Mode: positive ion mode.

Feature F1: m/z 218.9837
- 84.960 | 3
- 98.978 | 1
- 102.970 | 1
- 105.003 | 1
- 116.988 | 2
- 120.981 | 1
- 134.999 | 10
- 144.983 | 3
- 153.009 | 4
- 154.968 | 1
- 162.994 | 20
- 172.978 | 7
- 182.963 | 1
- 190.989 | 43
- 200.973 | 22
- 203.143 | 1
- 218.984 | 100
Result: Ion formula probably C7H4N2NaO3S+. This spectrum alone may not be enough to confirm it. (p = 0.69). RT 0.5 min.
Annotated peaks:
  218.984 precursor
  190.989 C6H4N2NaO2S+
  162.994 C5H4N2NaOS+
  134.999 C4H4N2NaS+

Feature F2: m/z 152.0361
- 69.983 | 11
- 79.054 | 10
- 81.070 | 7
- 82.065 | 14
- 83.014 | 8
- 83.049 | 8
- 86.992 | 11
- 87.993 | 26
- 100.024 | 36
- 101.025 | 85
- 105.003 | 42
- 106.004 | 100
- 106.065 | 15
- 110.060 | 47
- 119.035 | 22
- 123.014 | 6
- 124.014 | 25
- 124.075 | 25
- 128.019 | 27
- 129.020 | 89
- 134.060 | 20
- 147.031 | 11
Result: No confident match or formula. RT 0.5 min.

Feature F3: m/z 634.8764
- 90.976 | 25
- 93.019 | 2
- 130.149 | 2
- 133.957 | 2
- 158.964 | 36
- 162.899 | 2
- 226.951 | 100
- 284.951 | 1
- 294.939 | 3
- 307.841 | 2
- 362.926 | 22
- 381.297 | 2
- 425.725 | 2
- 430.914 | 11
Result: Reads as inorganic or metal-containing ion. (p = 0.80). RT 0.6 min.

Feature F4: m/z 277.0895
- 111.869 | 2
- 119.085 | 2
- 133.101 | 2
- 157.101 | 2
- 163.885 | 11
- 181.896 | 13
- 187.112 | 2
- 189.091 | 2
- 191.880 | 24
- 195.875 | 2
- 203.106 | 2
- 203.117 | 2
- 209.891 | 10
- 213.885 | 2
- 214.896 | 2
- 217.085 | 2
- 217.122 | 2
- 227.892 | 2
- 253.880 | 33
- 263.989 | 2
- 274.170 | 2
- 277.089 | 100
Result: Ion formula C9H18NaO8+; adduct and structure open. This ion alone may not settle the call. RT 0.6 min.

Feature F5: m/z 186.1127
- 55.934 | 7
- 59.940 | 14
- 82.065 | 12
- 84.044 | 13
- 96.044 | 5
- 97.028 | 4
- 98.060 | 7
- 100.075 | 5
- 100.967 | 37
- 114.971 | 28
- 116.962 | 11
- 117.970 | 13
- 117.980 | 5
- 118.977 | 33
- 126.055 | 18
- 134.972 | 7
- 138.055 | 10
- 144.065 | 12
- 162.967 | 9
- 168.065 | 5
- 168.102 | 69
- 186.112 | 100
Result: C9H16NO3+; most likely C9H15NO3 as [M+H]+. No structure assigned. RT 0.7 min.

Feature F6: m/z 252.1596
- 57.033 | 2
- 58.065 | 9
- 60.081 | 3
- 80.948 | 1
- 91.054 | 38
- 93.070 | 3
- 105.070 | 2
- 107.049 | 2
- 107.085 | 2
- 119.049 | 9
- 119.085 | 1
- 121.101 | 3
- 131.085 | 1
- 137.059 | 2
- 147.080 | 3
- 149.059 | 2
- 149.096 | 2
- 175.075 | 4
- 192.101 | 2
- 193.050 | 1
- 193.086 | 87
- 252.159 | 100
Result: C14H22NO3+; most likely C14H22NO3 as [M]+. No structure assigned. (p = 0.87). RT 0.7 min.
Candidates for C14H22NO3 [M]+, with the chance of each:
  C[N+](C)(C)CCOC(=O)C(O)Cc1ccccc1 (in silico), p=14%
  not listed, p=86%
Annotated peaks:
  252.159 precursor
  193.086 C11H13O3+
  175.075 C11H11O2+
  119.049 C8H7O+
  91.054 C7H7+
  58.065 C3H8N+

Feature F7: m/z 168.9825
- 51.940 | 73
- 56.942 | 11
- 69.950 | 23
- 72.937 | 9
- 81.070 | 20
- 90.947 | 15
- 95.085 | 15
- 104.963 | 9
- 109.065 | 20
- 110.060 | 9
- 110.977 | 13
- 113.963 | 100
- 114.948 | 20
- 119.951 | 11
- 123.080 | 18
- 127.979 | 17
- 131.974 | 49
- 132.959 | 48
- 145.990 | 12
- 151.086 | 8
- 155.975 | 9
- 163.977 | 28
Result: Reads as inorganic or metal-containing ion. (p = 0.80). RT 0.7 min.

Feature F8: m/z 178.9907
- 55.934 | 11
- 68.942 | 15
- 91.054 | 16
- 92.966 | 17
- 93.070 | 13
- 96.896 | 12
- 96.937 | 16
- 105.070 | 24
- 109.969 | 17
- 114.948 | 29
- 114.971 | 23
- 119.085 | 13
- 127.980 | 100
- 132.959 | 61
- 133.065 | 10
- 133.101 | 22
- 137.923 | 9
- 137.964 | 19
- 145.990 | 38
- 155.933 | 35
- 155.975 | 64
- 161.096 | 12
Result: Reads as metal adduct ion. (p = 0.55). RT 0.8 min.

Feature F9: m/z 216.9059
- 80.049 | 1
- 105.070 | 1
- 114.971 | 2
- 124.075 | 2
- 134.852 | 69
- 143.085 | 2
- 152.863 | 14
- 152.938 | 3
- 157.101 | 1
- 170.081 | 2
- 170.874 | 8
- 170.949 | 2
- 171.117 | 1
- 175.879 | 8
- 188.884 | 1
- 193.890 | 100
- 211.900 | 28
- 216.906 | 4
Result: Reads as inorganic or metal-containing ion. (p = 0.80). RT 0.8 min.

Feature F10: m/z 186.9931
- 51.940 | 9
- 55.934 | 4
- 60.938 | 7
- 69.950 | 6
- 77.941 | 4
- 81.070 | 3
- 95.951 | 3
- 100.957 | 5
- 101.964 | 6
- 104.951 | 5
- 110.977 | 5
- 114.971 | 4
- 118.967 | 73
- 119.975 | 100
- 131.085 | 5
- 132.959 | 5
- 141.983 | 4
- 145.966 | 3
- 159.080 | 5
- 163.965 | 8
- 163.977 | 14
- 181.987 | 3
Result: Reads as inorganic or metal-containing ion. (p = 0.80). RT 0.8 min.

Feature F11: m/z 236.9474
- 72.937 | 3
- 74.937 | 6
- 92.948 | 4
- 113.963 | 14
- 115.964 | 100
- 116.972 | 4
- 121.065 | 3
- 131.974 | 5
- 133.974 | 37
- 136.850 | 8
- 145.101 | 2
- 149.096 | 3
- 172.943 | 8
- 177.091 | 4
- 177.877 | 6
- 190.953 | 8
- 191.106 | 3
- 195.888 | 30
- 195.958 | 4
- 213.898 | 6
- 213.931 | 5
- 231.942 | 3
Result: Reads as inorganic or metal-containing ion. (p = 0.80). RT 0.8 min.

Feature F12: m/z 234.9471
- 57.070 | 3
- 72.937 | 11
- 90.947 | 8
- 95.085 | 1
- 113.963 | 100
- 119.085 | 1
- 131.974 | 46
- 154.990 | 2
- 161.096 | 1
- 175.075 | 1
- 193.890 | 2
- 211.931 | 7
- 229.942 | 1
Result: Reads as inorganic or metal-containing ion. (p = 0.80). RT 0.8 min.

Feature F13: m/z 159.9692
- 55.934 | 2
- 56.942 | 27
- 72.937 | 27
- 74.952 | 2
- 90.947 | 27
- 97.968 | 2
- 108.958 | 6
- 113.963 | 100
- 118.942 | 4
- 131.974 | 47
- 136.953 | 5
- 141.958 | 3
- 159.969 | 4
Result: Reads as inorganic or metal-containing ion. (p = 0.80). RT 0.8 min.

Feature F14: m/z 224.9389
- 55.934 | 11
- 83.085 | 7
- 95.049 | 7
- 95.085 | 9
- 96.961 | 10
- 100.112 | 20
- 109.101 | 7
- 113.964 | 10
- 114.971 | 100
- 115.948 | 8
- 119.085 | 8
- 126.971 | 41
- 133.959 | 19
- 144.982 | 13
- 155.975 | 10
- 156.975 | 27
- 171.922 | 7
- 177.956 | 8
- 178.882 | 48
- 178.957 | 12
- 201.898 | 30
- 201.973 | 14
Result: Reads as inorganic or metal-containing ion. (p = 0.80). RT 0.8 min.

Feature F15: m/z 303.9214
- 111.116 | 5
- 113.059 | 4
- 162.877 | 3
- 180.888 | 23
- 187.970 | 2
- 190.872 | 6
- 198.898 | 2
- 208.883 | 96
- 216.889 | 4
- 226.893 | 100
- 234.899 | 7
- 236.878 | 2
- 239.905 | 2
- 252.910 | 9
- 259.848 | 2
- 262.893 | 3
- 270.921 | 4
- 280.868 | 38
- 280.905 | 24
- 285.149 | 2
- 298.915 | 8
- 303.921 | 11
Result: Reads as inorganic or metal-containing ion. (p = 0.80). RT 0.9 min.

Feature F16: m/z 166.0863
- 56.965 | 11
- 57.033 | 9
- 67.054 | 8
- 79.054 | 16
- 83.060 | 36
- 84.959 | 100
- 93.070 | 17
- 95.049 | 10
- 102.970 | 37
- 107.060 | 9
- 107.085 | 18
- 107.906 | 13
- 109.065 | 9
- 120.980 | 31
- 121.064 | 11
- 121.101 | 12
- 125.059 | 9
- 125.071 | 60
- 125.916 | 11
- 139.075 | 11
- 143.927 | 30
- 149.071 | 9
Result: Ion formula probably C9H12NO2+. Some main peaks are unassigned, so the spectrum may be mixed. RT 1.0 min.

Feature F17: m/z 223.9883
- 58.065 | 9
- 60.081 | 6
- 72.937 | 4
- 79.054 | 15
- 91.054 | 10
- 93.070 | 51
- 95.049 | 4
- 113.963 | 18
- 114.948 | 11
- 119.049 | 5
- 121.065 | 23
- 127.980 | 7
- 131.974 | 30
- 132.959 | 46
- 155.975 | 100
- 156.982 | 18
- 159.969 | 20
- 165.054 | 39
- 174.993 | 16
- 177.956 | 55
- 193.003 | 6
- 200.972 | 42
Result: Reads as inorganic or metal-containing ion. (p = 0.80). RT 1.2 min.

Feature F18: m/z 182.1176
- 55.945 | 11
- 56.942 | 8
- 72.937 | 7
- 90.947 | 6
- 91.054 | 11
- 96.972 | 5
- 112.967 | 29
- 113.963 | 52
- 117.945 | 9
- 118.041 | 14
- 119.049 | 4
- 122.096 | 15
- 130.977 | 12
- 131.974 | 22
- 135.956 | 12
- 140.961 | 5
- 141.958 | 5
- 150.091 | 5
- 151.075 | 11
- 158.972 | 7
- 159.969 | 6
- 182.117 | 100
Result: Ion formula probably C10H16NO2+. RT 1.4 min.

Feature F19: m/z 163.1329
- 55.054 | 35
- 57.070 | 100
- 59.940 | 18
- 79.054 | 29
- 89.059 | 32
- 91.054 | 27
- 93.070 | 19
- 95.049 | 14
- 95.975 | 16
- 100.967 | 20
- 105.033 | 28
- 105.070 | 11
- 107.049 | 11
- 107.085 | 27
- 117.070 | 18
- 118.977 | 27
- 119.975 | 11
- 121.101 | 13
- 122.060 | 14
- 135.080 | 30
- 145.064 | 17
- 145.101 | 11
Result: C8H19O3+; most likely C8H18O3 as [M+H]+. No structure assigned. RT 1.6 min.

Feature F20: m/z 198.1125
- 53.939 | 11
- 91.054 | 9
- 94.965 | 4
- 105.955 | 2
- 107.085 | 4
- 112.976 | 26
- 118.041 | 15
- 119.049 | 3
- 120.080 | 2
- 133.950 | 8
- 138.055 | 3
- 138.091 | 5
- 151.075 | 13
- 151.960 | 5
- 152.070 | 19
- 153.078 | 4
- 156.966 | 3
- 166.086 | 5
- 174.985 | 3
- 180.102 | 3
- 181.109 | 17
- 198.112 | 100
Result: C10H16NO3+; most likely C10H15NO3 as [M+H]+. No structure assigned. (p = 0.79). RT 1.8 min.
Annotated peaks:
  198.112 precursor
  181.109 C10H15NO2+•
  180.102 C10H14NO2+
  166.086 C9H12NO2+
  152.070 C8H10NO2+
  151.075 C9H11O2+
  138.091 C8H12NO+
  138.055 C7H8NO2+
  120.080 C8H10N+
  119.049 C8H7O+
  118.041 C8H6O+•
  107.085 C8H11+
  91.054 C7H7+

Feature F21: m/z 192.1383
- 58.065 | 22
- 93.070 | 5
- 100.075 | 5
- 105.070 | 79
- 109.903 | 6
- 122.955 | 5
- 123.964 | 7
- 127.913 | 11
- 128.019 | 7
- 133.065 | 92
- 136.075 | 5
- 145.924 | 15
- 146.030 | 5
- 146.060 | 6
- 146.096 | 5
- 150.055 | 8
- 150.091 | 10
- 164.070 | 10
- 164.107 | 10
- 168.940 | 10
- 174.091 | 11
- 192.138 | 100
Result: Tentatively (4-acetylphenyl)methyl-trimethylazanium, CC(=O)c1ccc(C[N+](C)(C)C)cc1 (C12H18NO, [M]+). A better scan would help confirm this. (p = 0.70). RT 1.8 min.
Candidates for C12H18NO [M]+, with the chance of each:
  (4-acetylphenyl)methyl-trimethylazanium, CC(=O)c1ccc(C[N+](C)(C)C)cc1, p=70%
  not listed, p=30%
Annotated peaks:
  192.138 precursor
  164.107 C10H14NO+
  150.091 C9H12NO+
  146.096 C10H12N+
  136.075 C8H10NO+
  133.065 C9H9O+
  105.070 C8H9+
  100.075 C5H10NO+
  93.070 C7H9+
  58.065 C3H8N+

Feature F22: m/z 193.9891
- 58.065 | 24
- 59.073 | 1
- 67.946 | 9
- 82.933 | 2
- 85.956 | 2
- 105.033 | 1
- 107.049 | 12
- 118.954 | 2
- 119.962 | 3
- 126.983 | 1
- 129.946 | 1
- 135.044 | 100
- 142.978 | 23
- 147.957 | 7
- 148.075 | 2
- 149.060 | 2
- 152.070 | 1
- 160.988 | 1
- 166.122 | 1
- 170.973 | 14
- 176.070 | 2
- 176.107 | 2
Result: Likely calcium adduct ion: CaC4H9NO3Cl+. (p = 0.58). RT 1.8 min.

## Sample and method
Mass spectrometer: Orbitrap Fusion Lumos
Run details: run type: blank; method: positive mode, MS2, Orbitrap Fusion Lumos
Project: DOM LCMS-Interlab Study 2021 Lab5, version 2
